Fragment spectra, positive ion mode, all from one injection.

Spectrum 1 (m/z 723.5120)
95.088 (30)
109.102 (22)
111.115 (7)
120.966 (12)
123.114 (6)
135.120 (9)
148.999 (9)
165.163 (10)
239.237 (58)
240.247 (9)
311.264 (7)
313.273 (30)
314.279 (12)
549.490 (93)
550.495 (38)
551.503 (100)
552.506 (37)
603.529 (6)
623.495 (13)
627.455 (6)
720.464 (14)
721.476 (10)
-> Low-mass fragments fit 165.163 C12H21+. No confident formula. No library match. Retention 8.7 min.

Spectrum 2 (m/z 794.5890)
149.135 (7)
184.073 (16) C5H15NO4P+
195.000 (14)
198.974 (35)
205.197 (6)
218.165 (7)
260.917 (14)
265.250 (10)
311.266 (6)
313.272 (15) C19H37O3+
337.286 (8) C18H42O3P+
339.291 (15) C24H37N+•
467.118 (8)
489.255 (6)
526.087 (6)
575.502 (34)
576.512 (45) C33H71NO4P+
577.518 (100) C37H69O4+
578.515 (22) C36H68NO4+
605.557 (7)
619.577 (7) C37H80O4P+ (C5H5NO6 lost)
791.492 (9)
-> Ion formula probably C42H85NO10P+. Retention 8.8 min.

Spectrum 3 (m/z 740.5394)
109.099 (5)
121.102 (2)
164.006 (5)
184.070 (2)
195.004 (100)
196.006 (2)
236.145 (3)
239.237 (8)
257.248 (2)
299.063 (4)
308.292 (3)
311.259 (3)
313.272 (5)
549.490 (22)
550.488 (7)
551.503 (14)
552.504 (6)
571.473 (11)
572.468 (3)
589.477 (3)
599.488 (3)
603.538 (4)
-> Ion formula probably C38H79NO10P+. A better scan would help confirm this. Retention 8.4 min.

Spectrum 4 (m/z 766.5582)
95.086 (9) C7H11+
97.101 (4)
126.133 (4)
176.993 (8)
195.004 (100) C5H8O6P+
196.010 (5)
198.974 (38)
216.983 (5)
239.235 (11)
311.255 (5)
312.257 (4)
313.277 (10) C22H35N+•
339.294 (4)
549.486 (26) C35H65O4+
550.497 (7)
551.503 (49) C35H67O4+
552.512 (9) C38H66NO+
575.505 (31) C37H67O4+ (C3H14NO6P lost)
576.504 (8)
577.511 (32)
578.519 (16)
597.481 (11)
-> Ion formula probably C40H81NO10P+. Retention 9.0 min.

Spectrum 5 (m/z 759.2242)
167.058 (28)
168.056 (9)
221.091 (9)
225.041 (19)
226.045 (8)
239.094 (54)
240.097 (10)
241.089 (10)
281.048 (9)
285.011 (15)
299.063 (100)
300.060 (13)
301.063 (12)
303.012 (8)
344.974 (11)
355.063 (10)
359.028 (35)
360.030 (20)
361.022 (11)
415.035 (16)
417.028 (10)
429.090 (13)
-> Likely siloxane background ion. Retention 3.9 min.

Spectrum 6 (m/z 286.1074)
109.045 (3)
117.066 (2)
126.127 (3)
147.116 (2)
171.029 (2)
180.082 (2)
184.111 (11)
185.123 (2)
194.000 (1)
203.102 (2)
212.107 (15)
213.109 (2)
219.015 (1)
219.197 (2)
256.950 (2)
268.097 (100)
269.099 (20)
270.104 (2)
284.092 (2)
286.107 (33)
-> Neutral losses: H2O to 268.097, C2H2O3 to 212.107. No confident formula. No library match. Retention 4.7 min.

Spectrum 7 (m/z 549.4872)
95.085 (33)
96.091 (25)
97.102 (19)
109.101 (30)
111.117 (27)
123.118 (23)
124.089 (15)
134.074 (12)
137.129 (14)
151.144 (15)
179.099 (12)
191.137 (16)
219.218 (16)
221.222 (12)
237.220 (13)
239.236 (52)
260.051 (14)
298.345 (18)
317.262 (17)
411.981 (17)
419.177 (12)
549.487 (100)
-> Ion formula probably C35H65O4+. Retention 8.3 min.

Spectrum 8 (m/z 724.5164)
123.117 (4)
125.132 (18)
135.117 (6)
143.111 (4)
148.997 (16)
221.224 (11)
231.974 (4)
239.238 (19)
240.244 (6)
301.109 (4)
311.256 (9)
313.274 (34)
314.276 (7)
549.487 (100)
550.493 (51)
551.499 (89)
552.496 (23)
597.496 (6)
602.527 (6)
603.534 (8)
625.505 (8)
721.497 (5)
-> Low-mass fragments fit 135.117 C10H15+, 125.132 C9H17+. No confident formula. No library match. Retention 8.2 min.

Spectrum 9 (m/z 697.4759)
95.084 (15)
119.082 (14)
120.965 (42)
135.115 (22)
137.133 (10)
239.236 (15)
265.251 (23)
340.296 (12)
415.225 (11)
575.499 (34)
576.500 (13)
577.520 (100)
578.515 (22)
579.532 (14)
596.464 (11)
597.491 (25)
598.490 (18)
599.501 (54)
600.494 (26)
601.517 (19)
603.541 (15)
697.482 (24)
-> Ion formula probably C37H71NaO8P+. Retention 9.0 min.

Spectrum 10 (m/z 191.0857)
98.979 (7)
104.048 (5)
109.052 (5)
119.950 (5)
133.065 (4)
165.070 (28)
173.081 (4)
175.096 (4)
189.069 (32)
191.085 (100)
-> Ion formula probably C15H11+. Retention 4.4 min.

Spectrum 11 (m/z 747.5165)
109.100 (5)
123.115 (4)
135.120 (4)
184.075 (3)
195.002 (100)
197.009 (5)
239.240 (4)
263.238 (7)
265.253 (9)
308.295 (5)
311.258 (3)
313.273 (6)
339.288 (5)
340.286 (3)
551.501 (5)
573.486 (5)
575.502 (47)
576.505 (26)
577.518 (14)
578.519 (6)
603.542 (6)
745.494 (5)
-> Composition C40H76O10P+; not identified further. Some main peaks are unassigned, so the spectrum may be mixed. Retention 8.0 min.

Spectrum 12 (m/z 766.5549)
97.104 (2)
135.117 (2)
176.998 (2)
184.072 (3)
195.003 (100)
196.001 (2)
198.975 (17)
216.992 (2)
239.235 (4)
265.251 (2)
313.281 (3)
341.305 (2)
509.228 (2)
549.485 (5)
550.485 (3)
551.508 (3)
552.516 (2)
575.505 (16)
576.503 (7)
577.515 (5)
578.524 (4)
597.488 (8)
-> Ion formula probably C40H81NO10P+. Some main peaks are unassigned, so the spectrum may be mixed. Retention 8.4 min.

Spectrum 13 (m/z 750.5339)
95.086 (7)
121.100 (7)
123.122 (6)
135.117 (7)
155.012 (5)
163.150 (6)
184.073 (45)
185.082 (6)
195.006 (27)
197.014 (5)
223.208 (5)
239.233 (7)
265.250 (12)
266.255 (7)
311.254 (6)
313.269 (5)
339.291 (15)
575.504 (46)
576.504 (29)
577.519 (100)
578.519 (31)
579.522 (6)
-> Low-mass fragments fit 135.117 C10H15+, 121.100 C9H13+. No confident formula. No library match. Retention 8.8 min.

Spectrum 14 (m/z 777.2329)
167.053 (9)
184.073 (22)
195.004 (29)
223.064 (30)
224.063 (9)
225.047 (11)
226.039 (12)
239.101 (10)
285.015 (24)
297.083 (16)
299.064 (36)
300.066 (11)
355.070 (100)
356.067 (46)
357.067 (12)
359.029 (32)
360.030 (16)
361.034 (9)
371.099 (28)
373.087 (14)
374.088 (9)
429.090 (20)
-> Likely siloxane background ion. Retention 9.0 min.

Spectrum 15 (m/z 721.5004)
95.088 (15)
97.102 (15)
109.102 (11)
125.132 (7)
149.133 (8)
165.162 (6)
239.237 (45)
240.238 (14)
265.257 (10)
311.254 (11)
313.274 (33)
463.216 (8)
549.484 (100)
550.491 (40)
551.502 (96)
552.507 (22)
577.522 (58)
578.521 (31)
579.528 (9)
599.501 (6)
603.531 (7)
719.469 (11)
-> Low-mass fragments fit 149.133 C11H17+, 125.132 C9H17+. No confident formula. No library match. Retention 8.6 min.

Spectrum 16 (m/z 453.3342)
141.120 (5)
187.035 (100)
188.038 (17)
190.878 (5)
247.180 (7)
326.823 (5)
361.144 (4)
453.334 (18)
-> Ion formula probably C28H46NaO3+. This ion alone may not settle the call. Retention 9.1 min.

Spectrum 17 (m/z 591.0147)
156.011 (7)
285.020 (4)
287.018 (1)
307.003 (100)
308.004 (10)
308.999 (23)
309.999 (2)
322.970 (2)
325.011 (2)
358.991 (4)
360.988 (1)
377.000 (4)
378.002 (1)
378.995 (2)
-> Composition C20H18Cl2N8NaO4S2+; not identified further. Retention 2.9 min.

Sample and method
Mass spectrometer: maXis
Run details: method: C18 reversed phase LC, maXis Q-TOF, ESI positive; material: standard mix: sulfamethazine, sulfamethizole, sulfachloropyridazine, sulfadimethoxine, amitriptyline, coumarin; run type: standard; extract: methanol (100%)
Data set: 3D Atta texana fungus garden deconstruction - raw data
Tags: Atta texana, Fungus-growing Atta texana
Repository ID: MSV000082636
